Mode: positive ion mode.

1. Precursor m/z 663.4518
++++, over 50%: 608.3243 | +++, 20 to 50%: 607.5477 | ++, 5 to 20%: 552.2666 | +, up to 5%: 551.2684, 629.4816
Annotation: The ion is C42H64O4P+. This scan alone may not settle the call. Some main peaks are unassigned, so the spectrum may be mixed. Eluted at 1281 s.

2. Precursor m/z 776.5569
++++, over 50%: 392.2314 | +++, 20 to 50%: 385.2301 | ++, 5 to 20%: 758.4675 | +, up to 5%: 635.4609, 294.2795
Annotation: The ion is C45H79NO7P+. Likely class: Glycerophospholipids. This scan alone may not settle the call. (p = 0.96). Eluted at 1283 s.

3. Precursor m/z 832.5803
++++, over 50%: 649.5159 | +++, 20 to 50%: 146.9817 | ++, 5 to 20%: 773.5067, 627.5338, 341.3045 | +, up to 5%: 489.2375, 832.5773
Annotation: Losses from the precursor: C3H9N to 773.5067. A weak lead: PC 38:4, C46H84NO8P, [M+Na]+. (p = 0.50). Eluted at 1250 s.

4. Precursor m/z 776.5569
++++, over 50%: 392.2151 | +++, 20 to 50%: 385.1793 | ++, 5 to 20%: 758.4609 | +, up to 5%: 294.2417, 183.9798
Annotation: The ion is C45H79NO7P+. This scan alone may not settle the call. Eluted at 1272 s.

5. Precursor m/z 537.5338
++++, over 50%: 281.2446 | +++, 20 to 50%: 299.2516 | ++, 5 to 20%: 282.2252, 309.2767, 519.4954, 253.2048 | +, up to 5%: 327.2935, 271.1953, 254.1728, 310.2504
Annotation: The ion is C34H69N2O2+. This scan alone may not settle the call. Some main peaks are unassigned, so the spectrum may be mixed. Eluted at 1281 s.

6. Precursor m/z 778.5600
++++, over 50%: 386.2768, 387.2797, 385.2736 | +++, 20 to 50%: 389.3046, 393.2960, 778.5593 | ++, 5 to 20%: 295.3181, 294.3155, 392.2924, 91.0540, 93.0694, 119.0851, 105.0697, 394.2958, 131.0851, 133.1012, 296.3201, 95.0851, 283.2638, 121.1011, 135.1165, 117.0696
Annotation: Best ion formula, uncertain: C45H79NO7P+. The selected precursor is its M+2 isotope peak. (p = 0.50). Eluted at 1284 s.

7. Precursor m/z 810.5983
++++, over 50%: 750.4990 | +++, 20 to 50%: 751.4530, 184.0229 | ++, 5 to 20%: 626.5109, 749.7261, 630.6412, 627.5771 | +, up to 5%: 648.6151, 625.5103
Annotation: The ion is C46H85NO8P+. This scan alone may not settle the call. Some main peaks are unassigned, so the spectrum may be mixed. Eluted at 1252 s.

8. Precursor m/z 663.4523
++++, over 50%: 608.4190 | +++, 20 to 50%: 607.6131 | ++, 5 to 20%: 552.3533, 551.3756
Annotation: The ion is C42H64O4P+. This scan alone may not settle the call. Eluted at 1260 s.

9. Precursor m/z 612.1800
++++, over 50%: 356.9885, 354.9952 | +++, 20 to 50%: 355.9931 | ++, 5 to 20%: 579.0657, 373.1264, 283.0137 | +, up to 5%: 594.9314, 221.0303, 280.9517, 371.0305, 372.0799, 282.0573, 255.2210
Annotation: Reads as siloxane background ion. This scan alone may not settle the call. (p = 0.93). Eluted at 1216 s.

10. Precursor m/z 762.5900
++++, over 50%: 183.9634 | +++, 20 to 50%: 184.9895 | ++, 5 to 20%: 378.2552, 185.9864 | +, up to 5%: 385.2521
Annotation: Best ion formula, uncertain: C42H83NO8P+. The selected precursor is its M+2 isotope peak. (p = 0.52). Eluted at 1236 s.

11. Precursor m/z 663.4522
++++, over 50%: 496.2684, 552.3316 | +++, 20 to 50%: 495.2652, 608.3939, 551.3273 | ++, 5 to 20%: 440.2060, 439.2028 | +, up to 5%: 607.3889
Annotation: [M+H]+ of C42H63O4P, probably Tris(2,4-di-tert-butylphenyl)phosphate, CC(C)(C)c1ccc(OP(=O)(Oc2ccc(C(C)(C)C)cc2C(C)(C)C)Oc2ccc(C(C)(C)C)cc2C(C)(C)C)c(C(C)(C)C)c1. Eluted at 1269 s.

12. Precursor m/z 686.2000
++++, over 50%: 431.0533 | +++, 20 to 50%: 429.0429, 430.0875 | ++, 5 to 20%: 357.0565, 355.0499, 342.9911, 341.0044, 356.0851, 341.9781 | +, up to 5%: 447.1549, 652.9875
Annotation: Reads as siloxane background ion. This scan alone may not settle the call. (p = 0.93). Eluted at 1294 s.

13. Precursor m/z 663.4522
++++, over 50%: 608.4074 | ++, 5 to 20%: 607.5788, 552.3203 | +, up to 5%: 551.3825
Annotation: The ion is C42H64O4P+. This scan alone may not settle the call. Some main peaks are unassigned, so the spectrum may be mixed. Eluted at 1270 s.

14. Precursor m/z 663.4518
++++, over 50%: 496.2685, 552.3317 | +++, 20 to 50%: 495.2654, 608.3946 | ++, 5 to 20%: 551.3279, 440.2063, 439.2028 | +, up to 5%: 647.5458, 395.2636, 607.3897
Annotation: [M+H]+ of C42H63O4P, probably Tris(2,4-di-tert-butylphenyl)phosphate, CC(C)(C)c1ccc(OP(=O)(Oc2ccc(C(C)(C)C)cc2C(C)(C)C)Oc2ccc(C(C)(C)C)cc2C(C)(C)C)c(C(C)(C)C)c1. Eluted at 1289 s.

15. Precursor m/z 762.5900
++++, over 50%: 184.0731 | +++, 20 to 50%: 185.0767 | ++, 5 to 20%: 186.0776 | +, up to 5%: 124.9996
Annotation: Probably PC 34:1, C42H82NO8P, as [M+H]+. The selected precursor is its M+2 isotope peak. (p = 0.87). Eluted at 1247 s.

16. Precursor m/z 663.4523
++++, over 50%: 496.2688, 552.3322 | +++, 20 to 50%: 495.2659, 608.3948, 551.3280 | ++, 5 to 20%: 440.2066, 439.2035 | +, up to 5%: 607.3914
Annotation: [M+H]+ of C42H63O4P, probably Tris(2,4-di-tert-butylphenyl)phosphate, CC(C)(C)c1ccc(OP(=O)(Oc2ccc(C(C)(C)C)cc2C(C)(C)C)Oc2ccc(C(C)(C)C)cc2C(C)(C)C)c(C(C)(C)C)c1. Eluted at 1260 s.

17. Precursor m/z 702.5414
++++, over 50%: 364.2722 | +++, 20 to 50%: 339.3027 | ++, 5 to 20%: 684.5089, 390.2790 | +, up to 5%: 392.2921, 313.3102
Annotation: The ion is C39H77NO7P+. Likely class: Glycerophospholipids. This scan alone may not settle the call. (p = 0.97). Eluted at 1304 s.

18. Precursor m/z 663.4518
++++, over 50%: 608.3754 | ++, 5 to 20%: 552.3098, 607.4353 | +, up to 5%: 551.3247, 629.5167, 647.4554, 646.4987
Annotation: The ion is C42H64O4P+. This scan alone may not settle the call. Some main peaks are unassigned, so the spectrum may be mixed. Eluted at 1290 s.

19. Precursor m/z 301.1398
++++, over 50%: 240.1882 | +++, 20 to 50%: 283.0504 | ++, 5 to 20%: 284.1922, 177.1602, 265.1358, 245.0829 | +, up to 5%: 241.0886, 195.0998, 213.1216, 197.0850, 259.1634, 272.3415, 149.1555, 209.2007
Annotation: The ion is C16H22NaO4+. This ion alone may not settle the call. Eluted at 1244 s.

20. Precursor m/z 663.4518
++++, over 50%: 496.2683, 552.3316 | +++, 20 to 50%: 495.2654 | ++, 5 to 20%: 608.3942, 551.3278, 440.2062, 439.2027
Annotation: [M+H]+ of C42H63O4P, probably Tris(2,4-di-tert-butylphenyl)phosphate, CC(C)(C)c1ccc(OP(=O)(Oc2ccc(C(C)(C)C)cc2C(C)(C)C)Oc2ccc(C(C)(C)C)cc2C(C)(C)C)c(C(C)(C)C)c1. Eluted at 1281 s.

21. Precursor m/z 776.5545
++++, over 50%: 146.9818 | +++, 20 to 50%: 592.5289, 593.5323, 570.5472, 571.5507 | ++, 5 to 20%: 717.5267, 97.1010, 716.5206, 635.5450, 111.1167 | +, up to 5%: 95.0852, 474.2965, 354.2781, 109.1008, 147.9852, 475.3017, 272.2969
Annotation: Small ions: 111.1167 C8H15+, 97.1010 C7H13+. No confident formula. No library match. Eluted at 1205 s.

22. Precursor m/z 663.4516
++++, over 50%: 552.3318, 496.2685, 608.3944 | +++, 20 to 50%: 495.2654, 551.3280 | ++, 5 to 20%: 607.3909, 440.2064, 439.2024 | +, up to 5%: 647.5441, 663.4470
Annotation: Losses from the precursor: C4H8 to 607.3909. [M+H]+ of C42H63O4P, probably Tris(2,4-di-tert-butylphenyl)phosphate, CC(C)(C)c1ccc(OP(=O)(Oc2ccc(C(C)(C)C)cc2C(C)(C)C)Oc2ccc(C(C)(C)C)cc2C(C)(C)C)c(C(C)(C)C)c1. Eluted at 1300 s.

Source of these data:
Organism: Homo sapiens
Instrument: LTQ Velos ETD
Clinical group: undiagnosed disease patient or relative
Method: LC-MS/MS lipidomics, positive mode
Material: cerebrospinal fluid
Project: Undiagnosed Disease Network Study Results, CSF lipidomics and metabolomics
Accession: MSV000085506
